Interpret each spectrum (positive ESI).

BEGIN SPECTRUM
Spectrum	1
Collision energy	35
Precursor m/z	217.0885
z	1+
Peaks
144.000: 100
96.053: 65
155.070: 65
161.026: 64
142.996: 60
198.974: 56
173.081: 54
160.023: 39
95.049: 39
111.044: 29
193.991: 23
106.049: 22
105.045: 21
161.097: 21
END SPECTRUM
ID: Neutral losses: C4H8 to 161.026. Fragments with one fitting formula: 155.070 C8H11O3+, 111.044 C6H7O2+, 95.049 C6H7O+. No confident formula. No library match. The spectrum may be mixed. RT = 13.2 min

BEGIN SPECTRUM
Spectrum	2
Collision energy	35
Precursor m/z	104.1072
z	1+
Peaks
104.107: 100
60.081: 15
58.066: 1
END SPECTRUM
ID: [M]+ of C5H14NO; probably Choline, C[N+](C)(C)CCO or a near isomer. Class: Organonitrogen compounds. Estimated probability 0.79. RT = 13.3 min.
Fragment ions: m/z 58.066 C3H8N+ (C2H6O lost); m/z 60.081 C3H10N+ (C2H4O lost); m/z 104.107 precursor
Ranked candidates for C5H14NO [M]+: Choline, C[N+](C)(C)CCO: 0.39; something else: 0.61

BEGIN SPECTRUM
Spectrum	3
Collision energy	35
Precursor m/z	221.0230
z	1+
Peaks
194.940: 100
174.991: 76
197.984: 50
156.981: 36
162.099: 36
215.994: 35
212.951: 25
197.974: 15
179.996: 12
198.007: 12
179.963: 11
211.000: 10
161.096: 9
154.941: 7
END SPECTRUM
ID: Likely inorganic or metal-containing ion. Estimated probability 0.80. RT = 13.4 min

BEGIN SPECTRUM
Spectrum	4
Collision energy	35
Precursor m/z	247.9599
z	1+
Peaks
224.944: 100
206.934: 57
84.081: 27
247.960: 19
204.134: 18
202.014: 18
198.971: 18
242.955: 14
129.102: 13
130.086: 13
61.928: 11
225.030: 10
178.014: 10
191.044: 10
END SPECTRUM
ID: Likely inorganic or metal-containing ion. This scan alone may not settle the call. Estimated probability 0.78. RT = 13.3 min

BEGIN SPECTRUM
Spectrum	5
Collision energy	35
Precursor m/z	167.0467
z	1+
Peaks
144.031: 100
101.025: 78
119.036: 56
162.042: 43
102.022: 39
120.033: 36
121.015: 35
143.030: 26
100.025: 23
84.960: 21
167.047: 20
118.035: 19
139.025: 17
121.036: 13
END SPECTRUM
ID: Tentative composition C5H12O4P+. This ion alone may not settle the call. Some main peaks are unassigned, so the spectrum may be mixed. The spectrum may be mixed. RT = 13.3 min

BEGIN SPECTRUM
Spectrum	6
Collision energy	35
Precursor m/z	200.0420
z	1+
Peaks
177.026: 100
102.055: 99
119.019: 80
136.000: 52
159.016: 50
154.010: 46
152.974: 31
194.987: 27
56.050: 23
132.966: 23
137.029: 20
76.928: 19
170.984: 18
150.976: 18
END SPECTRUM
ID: No confident formula. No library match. RT = 13.4 min

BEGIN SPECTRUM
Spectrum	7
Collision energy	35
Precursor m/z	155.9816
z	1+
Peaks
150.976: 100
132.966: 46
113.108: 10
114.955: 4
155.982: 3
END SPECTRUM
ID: Likely inorganic or metal-containing ion. Estimated probability 0.80. RT = 13.2 min

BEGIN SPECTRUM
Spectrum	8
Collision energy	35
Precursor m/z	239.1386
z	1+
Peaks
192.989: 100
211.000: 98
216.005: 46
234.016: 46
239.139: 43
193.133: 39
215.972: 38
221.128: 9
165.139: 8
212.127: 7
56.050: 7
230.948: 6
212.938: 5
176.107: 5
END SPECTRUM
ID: Ion formula C12H19N2O3+; adduct and structure open. This scan alone may not settle the call. Some main peaks are unassigned, so the spectrum may be mixed. The spectrum may be mixed. RT = 13.5 min

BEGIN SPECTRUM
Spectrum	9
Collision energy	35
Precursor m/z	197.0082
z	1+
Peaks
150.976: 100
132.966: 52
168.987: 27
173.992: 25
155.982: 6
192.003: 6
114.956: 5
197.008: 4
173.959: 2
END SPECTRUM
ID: Likely inorganic or metal-containing ion. Estimated probability 0.80. RT = 13.3 min

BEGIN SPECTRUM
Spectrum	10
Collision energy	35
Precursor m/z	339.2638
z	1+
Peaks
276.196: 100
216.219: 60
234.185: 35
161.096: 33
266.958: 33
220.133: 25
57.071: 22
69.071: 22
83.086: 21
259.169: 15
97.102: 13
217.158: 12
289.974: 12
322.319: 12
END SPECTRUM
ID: Tentative composition C19H35N2O3+. Estimated probability 0.56. RT = 13.4 min.
Fragment ions: m/z 57.071 C4H9+; m/z 69.071 C5H9+; m/z 83.086 C6H11+; m/z 97.102 C7H13+; m/z 161.096 C11H13O+; m/z 234.185 C15H24NO+; m/z 276.196 C17H26NO2+ (C2H9NO lost)

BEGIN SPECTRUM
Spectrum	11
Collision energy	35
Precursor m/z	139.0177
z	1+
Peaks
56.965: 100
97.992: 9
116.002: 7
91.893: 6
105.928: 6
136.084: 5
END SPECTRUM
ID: Likely calcium adduct ion: CaC4H7N2O+. This scan alone may not settle the call. Estimated probability 0.91. RT = 13.5 min

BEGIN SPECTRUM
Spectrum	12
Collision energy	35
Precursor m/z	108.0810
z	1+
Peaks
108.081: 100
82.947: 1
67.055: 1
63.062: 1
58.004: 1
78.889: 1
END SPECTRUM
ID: Tentative composition C7H10N+. RT = 13.5 min

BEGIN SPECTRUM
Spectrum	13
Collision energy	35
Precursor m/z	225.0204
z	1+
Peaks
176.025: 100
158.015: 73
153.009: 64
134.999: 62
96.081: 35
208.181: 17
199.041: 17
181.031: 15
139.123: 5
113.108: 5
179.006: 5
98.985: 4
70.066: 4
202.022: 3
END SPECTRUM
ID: Neutral losses: CO2 to 181.031. No confident formula. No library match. RT = 13.5 min

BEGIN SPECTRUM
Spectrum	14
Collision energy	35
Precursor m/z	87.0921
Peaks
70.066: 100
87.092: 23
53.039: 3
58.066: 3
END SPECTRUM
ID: Likely formula C4H10N2 ([M+H]+, ion C4H11N2+). Estimated probability 0.85. RT = 13.3 min.
Fragment ions: m/z 70.066 C4H8N+ (NH3 lost); m/z 87.092 precursor
Ranked candidates for C4H10N2 [M+H]+: 2-methylprop-1-ene-1,1-diamine, CC(C)=C(N)N: 0.11; 1-imino-2-methylpropan-2-amine, CC(C)(N)C=N: 0.04; but-3-ene-1,1-diamine, C=CCC(N)N: 0.04; 2-(methylideneamino)propan-2-amine, C=NC(C)(C)N: 0.04; pyrrolidin-3-amine, NC1CCNC1: 0.03; something else: 0.74

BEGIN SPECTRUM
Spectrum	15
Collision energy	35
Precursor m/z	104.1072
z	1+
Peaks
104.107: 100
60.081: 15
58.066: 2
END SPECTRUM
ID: [M]+ of C5H14NO; probably Choline, C[N+](C)(C)CCO or a near isomer. Class: Organonitrogen compounds. Estimated probability 0.79. RT = 13.5 min.
Fragment ions: m/z 58.066 C3H8N+ (C2H6O lost); m/z 60.081 C3H10N+ (C2H4O lost); m/z 104.107 precursor
Ranked candidates for C5H14NO [M]+: Choline, C[N+](C)(C)CCO: 0.39; something else: 0.61

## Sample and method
Mass spectrometer: Q Exactive
Study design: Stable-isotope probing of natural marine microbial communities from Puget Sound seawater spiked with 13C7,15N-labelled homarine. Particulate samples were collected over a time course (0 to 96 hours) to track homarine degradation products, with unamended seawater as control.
Setting: Puget Sound seawater, 8 m depth, summer
Dose: 90 nM
Treatment: 13C7,15N-labelled homarine
Material: marine particulate matter on filter
Latitude and longitude as deposited: 48.15 N, 123.01 W
Time: 96 hours
Method: HILIC positive mode DDA
Data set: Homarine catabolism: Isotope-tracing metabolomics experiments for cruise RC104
